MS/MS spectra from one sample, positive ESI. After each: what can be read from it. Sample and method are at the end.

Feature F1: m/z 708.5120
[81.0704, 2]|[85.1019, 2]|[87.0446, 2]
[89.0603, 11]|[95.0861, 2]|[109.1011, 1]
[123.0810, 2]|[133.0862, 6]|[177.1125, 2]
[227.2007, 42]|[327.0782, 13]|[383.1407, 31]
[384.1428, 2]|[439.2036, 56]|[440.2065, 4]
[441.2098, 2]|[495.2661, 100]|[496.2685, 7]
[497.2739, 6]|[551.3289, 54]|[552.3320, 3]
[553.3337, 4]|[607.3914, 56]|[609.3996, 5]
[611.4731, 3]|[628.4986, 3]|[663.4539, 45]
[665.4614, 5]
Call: Neutral losses: C2H7N to 663.4539. Small ions: 89.0603 C4H9O2+. Eluted at 13.0 min.

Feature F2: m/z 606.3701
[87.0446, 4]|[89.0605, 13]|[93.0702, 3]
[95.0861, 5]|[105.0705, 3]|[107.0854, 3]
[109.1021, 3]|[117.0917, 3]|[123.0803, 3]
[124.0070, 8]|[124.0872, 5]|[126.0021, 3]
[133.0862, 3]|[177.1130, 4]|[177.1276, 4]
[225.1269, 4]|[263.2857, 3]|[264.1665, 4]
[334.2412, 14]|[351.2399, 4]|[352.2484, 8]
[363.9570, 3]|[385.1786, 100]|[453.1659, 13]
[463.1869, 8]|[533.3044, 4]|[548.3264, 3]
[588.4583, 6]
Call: Ion formula probably C26H56NO14+. This spectrum alone may not be enough to confirm it. Eluted at 13.1 min.

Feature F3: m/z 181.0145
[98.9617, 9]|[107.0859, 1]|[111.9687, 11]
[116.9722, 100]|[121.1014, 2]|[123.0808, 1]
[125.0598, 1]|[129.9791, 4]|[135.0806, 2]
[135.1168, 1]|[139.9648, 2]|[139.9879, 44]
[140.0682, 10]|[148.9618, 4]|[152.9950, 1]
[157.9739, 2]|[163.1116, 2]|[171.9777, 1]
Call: Likely inorganic or metal-containing ion. Estimated probability 0.80. Eluted at 13.1 min.

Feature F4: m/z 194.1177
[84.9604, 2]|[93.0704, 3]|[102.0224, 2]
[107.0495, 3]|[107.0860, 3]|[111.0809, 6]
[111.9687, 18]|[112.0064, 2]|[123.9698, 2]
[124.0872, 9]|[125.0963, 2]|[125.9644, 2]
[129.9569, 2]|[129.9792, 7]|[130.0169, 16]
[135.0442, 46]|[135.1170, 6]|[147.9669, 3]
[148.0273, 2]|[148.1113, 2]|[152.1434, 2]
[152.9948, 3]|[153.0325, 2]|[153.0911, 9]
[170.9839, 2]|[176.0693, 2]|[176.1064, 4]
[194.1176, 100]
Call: The ion is C11H16NO2+. This scan alone may not settle the call. Estimated probability 0.92. Eluted at 13.1 min.
Assigned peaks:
  93.0704 = C7H9+
  107.0495 = C7H7O+ (C4H9NO lost)
  107.0860 = C8H11+ (C3H5NO2 lost)
  111.0809 = C7H11O+ (C4H5NO lost)
  125.0963 = C8H13O+ (C3H3NO lost)
  135.0442 = C8H7O2+ (C3H9N lost)
  135.1170 = C10H15+ (CHNO2 lost)
  153.0911 = C9H13O2+ (C2H3N lost)
  176.1064 = C11H14NO+ (H2O lost)
  194.1176 = C11H16NO2+ precursor

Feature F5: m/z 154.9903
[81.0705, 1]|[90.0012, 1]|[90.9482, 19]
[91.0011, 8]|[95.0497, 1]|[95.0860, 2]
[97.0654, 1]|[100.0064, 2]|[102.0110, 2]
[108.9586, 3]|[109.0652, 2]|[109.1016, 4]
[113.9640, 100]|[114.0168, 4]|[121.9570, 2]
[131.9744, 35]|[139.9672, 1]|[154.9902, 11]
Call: Probably not a sample metabolite as such: iron adduct ion, FeC4H7N2O+. Estimated probability 0.92. Eluted at 13.1 min.

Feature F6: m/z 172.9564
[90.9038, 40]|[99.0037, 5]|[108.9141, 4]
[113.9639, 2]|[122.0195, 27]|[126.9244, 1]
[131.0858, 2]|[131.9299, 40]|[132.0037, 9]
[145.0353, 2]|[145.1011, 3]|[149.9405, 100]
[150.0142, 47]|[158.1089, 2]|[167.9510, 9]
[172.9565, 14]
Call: Likely inorganic or metal-containing ion. Estimated probability 0.80. Eluted at 13.1 min.

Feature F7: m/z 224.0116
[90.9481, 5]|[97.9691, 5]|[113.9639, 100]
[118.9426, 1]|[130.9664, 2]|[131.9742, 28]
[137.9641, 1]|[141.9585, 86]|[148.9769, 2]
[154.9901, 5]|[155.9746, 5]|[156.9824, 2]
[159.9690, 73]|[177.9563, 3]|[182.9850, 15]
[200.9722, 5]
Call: Likely inorganic or metal-containing ion. Estimated probability 0.80. Eluted at 13.2 min.

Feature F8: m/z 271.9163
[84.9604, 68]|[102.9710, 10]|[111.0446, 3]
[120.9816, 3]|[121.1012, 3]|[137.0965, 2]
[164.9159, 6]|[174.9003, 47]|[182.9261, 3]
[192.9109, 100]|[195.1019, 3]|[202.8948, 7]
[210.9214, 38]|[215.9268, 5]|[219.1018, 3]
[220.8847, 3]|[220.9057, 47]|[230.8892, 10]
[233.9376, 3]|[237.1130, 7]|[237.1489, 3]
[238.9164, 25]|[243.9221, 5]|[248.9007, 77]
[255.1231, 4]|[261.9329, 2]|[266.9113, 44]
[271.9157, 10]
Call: Likely inorganic or metal-containing ion. Estimated probability 0.80. Eluted at 13.2 min.

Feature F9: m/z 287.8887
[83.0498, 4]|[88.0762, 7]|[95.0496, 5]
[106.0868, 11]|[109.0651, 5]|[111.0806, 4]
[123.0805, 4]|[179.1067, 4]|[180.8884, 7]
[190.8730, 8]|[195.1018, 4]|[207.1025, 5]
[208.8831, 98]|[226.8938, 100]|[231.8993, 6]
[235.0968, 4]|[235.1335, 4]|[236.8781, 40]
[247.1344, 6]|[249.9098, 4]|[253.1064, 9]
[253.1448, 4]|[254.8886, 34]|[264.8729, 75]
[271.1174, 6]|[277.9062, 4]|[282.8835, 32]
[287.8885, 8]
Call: Likely inorganic or metal-containing ion. Estimated probability 0.80. Eluted at 13.2 min.

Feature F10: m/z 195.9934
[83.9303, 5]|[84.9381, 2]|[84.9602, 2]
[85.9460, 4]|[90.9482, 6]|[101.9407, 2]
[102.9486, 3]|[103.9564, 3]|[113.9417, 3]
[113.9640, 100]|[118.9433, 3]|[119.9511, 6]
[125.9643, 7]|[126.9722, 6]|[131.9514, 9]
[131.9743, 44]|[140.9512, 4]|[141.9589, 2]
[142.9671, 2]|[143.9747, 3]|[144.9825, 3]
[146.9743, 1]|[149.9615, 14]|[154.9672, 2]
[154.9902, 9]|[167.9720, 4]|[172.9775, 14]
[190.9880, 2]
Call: Likely inorganic or metal-containing ion. Estimated probability 0.80. Eluted at 13.2 min.

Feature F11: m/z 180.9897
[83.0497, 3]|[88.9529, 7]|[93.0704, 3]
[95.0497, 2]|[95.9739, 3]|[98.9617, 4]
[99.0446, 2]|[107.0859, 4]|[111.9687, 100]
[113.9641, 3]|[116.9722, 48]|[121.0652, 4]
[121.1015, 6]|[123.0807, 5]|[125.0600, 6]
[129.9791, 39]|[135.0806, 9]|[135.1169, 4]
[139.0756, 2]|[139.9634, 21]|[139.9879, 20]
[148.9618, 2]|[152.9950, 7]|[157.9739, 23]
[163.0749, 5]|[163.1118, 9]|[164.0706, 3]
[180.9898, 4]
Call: Likely inorganic or metal-containing ion. Estimated probability 0.80. Eluted at 13.2 min.

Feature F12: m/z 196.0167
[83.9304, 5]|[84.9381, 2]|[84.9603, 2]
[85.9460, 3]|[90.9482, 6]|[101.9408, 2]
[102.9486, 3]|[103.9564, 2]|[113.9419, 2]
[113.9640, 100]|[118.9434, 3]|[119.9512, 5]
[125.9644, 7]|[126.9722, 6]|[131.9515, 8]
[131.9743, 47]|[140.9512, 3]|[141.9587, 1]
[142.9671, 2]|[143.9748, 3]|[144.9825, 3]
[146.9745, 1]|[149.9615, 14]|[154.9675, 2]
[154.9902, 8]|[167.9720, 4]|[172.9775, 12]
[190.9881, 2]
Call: Likely inorganic or metal-containing ion. Estimated probability 0.80. Eluted at 13.3 min.

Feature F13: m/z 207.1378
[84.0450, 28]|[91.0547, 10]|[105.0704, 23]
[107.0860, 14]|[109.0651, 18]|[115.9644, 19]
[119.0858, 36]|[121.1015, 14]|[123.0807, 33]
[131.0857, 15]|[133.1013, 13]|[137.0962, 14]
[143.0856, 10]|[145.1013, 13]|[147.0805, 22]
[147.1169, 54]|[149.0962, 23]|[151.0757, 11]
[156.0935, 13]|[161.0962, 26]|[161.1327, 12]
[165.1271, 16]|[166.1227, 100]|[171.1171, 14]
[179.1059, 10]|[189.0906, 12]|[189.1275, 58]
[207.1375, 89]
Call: C13H19O2+; most likely C13H18O2 as [M+H]+. No structure assigned. Estimated probability 0.73. Eluted at 13.3 min.
Assigned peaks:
  91.0547 = C7H7+
  105.0704 = C8H9+
  107.0860 = C8H11+
  109.0651 = C7H9O+ (C6H10O lost)
  119.0858 = C9H11+ (C4H8O2 lost)
  131.0857 = C10H11+ (C3H8O2 lost)
  137.0962 = C9H13O+ (C4H6O lost)
  143.0856 = C11H11+ (C2H8O2 lost)
  147.0805 = C10H11O+ (C3H8O lost)
  147.1169 = C11H15+ (C2H4O2 lost)
  151.0757 = C9H11O2+ (C4H8 lost)
  156.0935 = C12H12+•
  161.0962 = C11H13O+ (C2H6O lost)
  161.1327 = C12H17+ (CH2O2 lost)
  165.1271 = C11H17O+ (C2H2O lost)
  171.1171 = C13H15+ (2 H2O lost)
  179.1059 = C11H15O2+ (C2H4 lost)
  189.1275 = C13H17O+ (H2O lost)
  207.1375 = C13H19O2+ precursor

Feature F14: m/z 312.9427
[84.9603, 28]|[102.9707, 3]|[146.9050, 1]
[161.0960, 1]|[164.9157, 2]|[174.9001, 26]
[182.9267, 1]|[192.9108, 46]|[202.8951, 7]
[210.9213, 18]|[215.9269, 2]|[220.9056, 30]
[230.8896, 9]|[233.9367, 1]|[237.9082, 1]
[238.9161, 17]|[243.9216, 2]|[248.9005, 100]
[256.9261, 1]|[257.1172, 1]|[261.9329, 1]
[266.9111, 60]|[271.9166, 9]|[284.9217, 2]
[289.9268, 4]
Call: Likely inorganic or metal-containing ion. Estimated probability 0.80. Eluted at 13.3 min.

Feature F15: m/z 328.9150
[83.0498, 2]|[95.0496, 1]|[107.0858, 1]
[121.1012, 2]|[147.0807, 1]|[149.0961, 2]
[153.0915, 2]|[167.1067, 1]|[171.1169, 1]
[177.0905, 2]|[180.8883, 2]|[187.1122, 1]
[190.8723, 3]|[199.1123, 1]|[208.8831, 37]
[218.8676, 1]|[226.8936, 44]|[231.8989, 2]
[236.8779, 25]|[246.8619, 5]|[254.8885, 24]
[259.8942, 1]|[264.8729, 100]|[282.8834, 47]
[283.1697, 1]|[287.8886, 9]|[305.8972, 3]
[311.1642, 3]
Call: Likely inorganic or metal-containing ion. Estimated probability 0.80. Eluted at 13.3 min.

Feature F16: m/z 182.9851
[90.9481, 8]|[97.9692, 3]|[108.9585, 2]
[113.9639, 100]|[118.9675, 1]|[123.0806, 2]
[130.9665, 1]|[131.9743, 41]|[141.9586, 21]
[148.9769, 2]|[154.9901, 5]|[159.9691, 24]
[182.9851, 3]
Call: Likely inorganic or metal-containing ion. Estimated probability 0.80. Eluted at 13.3 min.

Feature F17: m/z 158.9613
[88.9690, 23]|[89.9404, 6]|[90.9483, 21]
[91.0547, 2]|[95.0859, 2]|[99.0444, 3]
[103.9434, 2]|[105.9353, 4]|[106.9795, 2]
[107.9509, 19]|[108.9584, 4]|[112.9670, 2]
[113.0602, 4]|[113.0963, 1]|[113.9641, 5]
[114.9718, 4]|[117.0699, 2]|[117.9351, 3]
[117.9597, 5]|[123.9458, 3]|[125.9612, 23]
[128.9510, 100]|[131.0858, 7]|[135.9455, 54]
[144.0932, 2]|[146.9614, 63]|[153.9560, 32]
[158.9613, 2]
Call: Likely inorganic or metal-containing ion. Estimated probability 0.80. Eluted at 13.6 min.

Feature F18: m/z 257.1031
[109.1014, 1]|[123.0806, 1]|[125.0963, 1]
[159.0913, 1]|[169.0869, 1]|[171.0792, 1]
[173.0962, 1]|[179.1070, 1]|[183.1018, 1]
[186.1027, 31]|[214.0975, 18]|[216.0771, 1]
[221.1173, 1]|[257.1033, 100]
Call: Tentatively Lumiflavin, Cc1cc2nc3c(O)nc(=O)nc-3n(C)c2cc1C (C13H12N4O2, [M+H]+). Class: Pteridines and derivatives. Estimated probability 0.55. Eluted at 13.7 min.
Assigned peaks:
  186.1027 = C11H12N3+ (C2HNO2 lost)
  214.0975 = C12H12N3O+ (HNCO lost)
  257.1033 = C13H13N4O2+ precursor
Chance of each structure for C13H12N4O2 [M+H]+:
  Lumiflavin, Cc1cc2nc3c(O)nc(=O)nc-3n(C)c2cc1C 55%
  none of these 45%

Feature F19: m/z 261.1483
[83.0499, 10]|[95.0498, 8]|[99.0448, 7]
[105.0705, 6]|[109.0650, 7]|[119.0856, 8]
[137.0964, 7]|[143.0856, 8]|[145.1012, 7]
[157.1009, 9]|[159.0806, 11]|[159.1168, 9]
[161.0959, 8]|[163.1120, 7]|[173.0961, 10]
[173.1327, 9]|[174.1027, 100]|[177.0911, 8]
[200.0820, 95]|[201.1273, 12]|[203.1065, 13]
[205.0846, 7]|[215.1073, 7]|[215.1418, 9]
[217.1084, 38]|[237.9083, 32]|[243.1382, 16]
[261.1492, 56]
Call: C16H21O3+; most likely C16H20O3 as [M+H]+. No structure assigned. Eluted at 13.8 min.

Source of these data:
Species named by the depositors: Bacillariophyta
Mass spectrometer: Q Exactive
Preparation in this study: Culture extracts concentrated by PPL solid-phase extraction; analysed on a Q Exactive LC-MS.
Extract: PPL solid-phase extraction
Dataset: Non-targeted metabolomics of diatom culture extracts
